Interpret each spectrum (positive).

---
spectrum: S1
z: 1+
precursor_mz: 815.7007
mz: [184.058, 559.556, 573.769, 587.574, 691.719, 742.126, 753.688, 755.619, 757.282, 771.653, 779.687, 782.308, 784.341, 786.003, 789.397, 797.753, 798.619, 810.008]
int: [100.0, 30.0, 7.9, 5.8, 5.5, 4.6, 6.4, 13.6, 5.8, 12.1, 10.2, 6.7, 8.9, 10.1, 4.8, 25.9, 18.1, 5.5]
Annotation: Ion formula probably C47H96N2O6P+. Observed at 79.3 min.

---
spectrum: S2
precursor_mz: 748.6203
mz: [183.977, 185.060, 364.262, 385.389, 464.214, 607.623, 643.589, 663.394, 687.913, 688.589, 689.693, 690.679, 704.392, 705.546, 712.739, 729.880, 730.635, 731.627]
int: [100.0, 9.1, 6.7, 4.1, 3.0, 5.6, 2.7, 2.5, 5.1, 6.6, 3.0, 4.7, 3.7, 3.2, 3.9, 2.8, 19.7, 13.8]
label: [null, "C12H9O2+", null, null, null, null, null, null, null, null, null, null, null, null, null, null, null, null]
Annotation: Ion formula probably C42H87NO7P+. A better scan would help confirm this. Confidence 0.73. Observed at 79.4 min.

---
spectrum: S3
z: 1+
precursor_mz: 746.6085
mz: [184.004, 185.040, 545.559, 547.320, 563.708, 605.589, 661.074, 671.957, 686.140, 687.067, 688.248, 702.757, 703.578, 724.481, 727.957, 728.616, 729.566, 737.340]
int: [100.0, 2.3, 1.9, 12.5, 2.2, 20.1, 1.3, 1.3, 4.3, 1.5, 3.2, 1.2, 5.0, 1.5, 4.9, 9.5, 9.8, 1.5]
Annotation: Ion formula probably C42H85NO7P+. A better scan would help confirm this. Observed at 79.4 min.

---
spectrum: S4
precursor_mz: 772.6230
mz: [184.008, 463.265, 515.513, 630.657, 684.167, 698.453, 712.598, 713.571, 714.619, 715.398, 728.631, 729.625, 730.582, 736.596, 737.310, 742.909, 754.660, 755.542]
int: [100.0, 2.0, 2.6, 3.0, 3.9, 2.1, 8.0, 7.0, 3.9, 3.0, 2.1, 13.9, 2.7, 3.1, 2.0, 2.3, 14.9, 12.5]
label: [null, null, null, null, null, null, "C42H83NO5P+", null, null, null, null, null, null, null, null, null, null, null]
Annotation: A weak lead: PC 36:0, C44H88NO8P, [M+H-H2O]+. Confidence 0.56. Observed at 79.5 min.

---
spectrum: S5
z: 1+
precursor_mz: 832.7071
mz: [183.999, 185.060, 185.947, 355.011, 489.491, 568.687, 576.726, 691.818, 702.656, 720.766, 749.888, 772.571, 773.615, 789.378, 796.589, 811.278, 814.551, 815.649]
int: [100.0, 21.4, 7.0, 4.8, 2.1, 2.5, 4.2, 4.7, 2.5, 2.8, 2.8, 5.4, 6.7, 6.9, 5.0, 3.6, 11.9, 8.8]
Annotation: Ion formula probably C48H97NO7P+. What was isolated is the M+2 isotope of that ion. Observed at 79.6 min.

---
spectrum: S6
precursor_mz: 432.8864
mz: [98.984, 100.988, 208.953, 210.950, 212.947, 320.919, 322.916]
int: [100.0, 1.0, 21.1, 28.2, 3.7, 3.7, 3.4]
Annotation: Likely inorganic or metal-containing ion. Confidence 0.80. Observed at 79.7 min.

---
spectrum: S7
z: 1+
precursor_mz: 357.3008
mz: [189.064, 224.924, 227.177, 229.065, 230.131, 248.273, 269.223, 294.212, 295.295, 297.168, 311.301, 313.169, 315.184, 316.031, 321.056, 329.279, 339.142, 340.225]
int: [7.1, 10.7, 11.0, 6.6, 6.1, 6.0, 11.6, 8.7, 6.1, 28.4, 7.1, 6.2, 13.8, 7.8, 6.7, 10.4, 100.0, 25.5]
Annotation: Ion formula probably C21H41O4+. A better scan would help confirm this. Observed at 79.7 min.

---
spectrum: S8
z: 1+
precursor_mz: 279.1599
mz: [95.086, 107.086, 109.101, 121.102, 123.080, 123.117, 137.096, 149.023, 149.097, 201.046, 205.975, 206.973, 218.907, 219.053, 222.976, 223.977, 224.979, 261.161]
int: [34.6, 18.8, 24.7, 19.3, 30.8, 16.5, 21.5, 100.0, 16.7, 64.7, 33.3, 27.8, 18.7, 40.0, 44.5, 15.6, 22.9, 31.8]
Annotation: Composition C16H23O4+; not identified further. Observed at 79.7 min.

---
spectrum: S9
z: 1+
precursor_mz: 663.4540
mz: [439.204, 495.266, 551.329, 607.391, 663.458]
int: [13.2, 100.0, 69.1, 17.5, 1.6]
label: ["C26H32O4P+", "C30H40O4P+", "C34H48O4P+", "C38H56O4P+", "C42H64O4P+ (precursor)"]
Annotation: [M+H]+ of C42H63O4P, probably Tris(2,4-di-tert-butylphenyl)phosphate, CC(C)(C)c1ccc(OP(=O)(Oc2ccc(C(C)(C)C)cc2C(C)(C)C)Oc2ccc(C(C)(C)C)cc2C(C)(C)C)c(C(C)(C)C)c1. Class: Organic phosphoric acids and derivatives. Confidence 0.80. Observed at 79.8 min.
Candidates for C42H63O4P [M+H]+, with the chance of each: Tris(2,4-di-tert-butylphenyl)phosphate, CC(C)(C)c1ccc(OP(=O)(Oc2ccc(C(C)(C)C)cc2C(C)(C)C)Oc2ccc(C(C)(C)C)cc2C(C)(C)C)c(C(C)(C)C)c1 0.80; tris(3,5-ditert-butylphenyl) phosphate, CC(C)(C)c1cc(OP(=O)(Oc2cc(C(C)(C)C)cc(C(C)(C)C)c2)Oc2cc(C(C)(C)C)cc(C(C)(C)C)c2)cc(C(C)(C)C)c1 0.04; something else 0.16

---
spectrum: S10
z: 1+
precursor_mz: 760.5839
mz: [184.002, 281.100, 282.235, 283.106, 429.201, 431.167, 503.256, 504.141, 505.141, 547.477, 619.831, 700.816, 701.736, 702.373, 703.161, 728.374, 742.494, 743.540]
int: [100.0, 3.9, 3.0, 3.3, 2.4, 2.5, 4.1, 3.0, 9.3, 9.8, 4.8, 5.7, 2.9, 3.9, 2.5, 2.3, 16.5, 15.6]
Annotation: Ion formula probably C42H83NO8P+. A better scan would help confirm this. Observed at 79.8 min.

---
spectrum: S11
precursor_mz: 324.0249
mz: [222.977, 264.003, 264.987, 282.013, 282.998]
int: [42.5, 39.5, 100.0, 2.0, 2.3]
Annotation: Mass differences fit C2H4O2 to 264.003. Tentative formulas, best first: C8H16KNO8P+, score 0.44. Observed at 79.8 min.

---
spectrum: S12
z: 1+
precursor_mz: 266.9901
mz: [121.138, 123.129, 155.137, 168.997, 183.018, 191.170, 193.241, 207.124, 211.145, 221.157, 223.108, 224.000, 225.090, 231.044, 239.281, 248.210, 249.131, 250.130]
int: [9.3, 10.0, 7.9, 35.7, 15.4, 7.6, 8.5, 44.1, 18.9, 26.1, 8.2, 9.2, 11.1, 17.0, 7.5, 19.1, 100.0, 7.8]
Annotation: Likely inorganic or metal-containing ion. A better scan would help confirm this. Confidence 0.78. Observed at 79.9 min.

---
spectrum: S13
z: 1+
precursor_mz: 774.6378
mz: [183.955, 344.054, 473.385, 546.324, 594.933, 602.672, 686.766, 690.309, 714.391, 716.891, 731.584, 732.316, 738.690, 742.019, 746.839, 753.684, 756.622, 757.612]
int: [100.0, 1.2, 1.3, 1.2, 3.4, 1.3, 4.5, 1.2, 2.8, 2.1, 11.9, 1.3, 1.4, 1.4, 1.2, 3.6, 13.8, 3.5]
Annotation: Ion formula probably C44H89NO7P+. A better scan would help confirm this. Observed at 80.1 min.

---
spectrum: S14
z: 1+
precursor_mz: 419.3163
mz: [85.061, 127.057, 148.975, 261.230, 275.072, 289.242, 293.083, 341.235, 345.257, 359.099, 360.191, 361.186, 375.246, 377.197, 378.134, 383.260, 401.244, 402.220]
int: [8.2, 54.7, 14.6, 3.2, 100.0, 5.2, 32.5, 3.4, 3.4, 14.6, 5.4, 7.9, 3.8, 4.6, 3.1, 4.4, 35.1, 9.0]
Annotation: Ion formula probably C26H43O4+. A better scan would help confirm this. Much of the strong signal is not assigned to this ion. Observed at 80.1 min.

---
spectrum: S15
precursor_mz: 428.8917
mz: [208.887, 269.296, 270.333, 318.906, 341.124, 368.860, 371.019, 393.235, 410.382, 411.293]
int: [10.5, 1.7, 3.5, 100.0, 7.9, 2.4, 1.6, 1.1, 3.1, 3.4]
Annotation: Likely inorganic or metal-containing ion. Confidence 0.80. Observed at 80.2 min.

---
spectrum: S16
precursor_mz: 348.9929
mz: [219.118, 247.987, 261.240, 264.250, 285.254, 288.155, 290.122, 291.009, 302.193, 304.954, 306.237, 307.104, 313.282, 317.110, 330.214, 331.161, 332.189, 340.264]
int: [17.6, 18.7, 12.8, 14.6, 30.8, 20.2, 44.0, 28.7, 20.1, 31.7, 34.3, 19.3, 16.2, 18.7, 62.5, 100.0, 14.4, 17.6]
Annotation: Likely inorganic or metal-containing ion. A better scan would help confirm this. Confidence 0.78. Observed at 80.3 min.

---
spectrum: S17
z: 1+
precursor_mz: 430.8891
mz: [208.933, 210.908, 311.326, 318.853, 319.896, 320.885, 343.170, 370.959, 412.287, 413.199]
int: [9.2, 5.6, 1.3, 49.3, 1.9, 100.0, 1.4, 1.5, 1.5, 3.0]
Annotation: Likely inorganic or metal-containing ion. Confidence 0.80. Observed at 80.3 min.

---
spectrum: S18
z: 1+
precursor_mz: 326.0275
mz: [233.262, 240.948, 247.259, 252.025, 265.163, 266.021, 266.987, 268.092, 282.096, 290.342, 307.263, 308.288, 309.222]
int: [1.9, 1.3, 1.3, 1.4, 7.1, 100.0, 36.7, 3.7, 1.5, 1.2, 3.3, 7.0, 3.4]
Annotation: Likely inorganic or metal-containing ion. A better scan would help confirm this. Confidence 0.78. Observed at 80.5 min.

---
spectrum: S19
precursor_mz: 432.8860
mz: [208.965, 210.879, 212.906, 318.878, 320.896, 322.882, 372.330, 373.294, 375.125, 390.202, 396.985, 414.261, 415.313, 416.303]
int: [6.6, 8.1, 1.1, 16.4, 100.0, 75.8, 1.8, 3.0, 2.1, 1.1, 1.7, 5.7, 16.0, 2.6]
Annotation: Likely inorganic or metal-containing ion. Confidence 0.80. Observed at 80.7 min.

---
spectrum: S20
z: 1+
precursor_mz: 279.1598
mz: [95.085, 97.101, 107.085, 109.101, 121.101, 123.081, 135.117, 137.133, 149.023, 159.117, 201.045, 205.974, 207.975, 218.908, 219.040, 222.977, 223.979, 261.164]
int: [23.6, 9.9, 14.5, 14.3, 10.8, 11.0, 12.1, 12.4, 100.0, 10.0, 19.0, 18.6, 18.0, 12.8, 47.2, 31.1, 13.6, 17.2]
label: ["C7H11+", "C7H13+", "C8H11+", "C8H13+", "C9H13+", "C8H11O+", "C10H15+", "C10H17+", "C8H5O3+", "C12H15+", null, null, null, null, null, null, null, null]
Annotation: Ion formula probably C16H23O4+. Class: Benzene and substituted derivatives. Confidence 0.84. Observed at 80.7 min.

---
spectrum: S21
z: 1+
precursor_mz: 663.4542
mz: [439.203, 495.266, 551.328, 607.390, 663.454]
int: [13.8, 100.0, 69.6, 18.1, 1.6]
label: ["C26H32O4P+", "C30H40O4P+", "C34H48O4P+", "C38H56O4P+", "C42H64O4P+ (precursor)"]
Annotation: [M+H]+ of C42H63O4P, probably Tris(2,4-di-tert-butylphenyl)phosphate, CC(C)(C)c1ccc(OP(=O)(Oc2ccc(C(C)(C)C)cc2C(C)(C)C)Oc2ccc(C(C)(C)C)cc2C(C)(C)C)c(C(C)(C)C)c1. Confidence 0.80. Observed at 80.8 min.
Candidates for C42H63O4P [M+H]+, with the chance of each: Tris(2,4-di-tert-butylphenyl)phosphate, CC(C)(C)c1ccc(OP(=O)(Oc2ccc(C(C)(C)C)cc2C(C)(C)C)Oc2ccc(C(C)(C)C)cc2C(C)(C)C)c(C(C)(C)C)c1 0.80; tris(3,5-ditert-butylphenyl) phosphate, CC(C)(C)c1cc(OP(=O)(Oc2cc(C(C)(C)C)cc(C(C)(C)C)c2)Oc2cc(C(C)(C)C)cc(C(C)(C)C)c2)cc(C(C)(C)C)c1 0.04; something else 0.16

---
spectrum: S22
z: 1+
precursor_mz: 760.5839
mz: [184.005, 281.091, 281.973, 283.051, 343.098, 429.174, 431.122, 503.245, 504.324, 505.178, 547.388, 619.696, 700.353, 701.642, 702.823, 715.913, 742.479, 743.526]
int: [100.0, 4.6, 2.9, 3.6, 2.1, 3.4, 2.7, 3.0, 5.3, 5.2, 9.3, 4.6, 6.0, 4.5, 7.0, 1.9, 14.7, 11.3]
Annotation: Composition C42H83NO8P+; not identified further. A better scan would help confirm this. Observed at 80.9 min.

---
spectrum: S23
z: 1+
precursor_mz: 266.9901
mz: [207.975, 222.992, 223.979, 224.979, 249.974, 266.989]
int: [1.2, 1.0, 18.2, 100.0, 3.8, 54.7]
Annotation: Likely inorganic or metal-containing ion. Confidence 0.80. Observed at 80.9 min.

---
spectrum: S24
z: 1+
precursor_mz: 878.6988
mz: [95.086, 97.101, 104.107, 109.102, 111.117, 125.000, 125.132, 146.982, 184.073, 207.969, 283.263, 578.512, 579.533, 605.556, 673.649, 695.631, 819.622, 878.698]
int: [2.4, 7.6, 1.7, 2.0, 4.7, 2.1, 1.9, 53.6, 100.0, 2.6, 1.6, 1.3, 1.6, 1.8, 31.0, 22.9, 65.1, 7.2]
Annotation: Mass differences fit C3H9N to 819.622. Fragments with one fitting formula: 97.101 C7H13+. Observed at 81.0 min.

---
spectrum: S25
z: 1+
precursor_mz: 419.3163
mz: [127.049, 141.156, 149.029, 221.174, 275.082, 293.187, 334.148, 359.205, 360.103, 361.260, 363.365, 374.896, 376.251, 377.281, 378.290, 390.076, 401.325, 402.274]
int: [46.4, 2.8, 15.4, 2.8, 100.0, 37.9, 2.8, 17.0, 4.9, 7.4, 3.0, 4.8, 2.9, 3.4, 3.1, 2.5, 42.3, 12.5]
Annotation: Ion formula probably C26H43O4+. A better scan would help confirm this. Much of the strong signal is not assigned to this ion. Observed at 81.2 min.

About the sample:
Source: Homo sapiens
Mass spectrometer: LTQ Orbitrap Velos
Strain: Calu-3
Extract: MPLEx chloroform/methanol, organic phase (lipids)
Treatment: mock infection
Material: cultured lung cells, lipid extract
Method: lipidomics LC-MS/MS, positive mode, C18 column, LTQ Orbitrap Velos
Time: 12 h
Title: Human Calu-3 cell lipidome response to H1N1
Tags: omics, lipidomics, H7N9
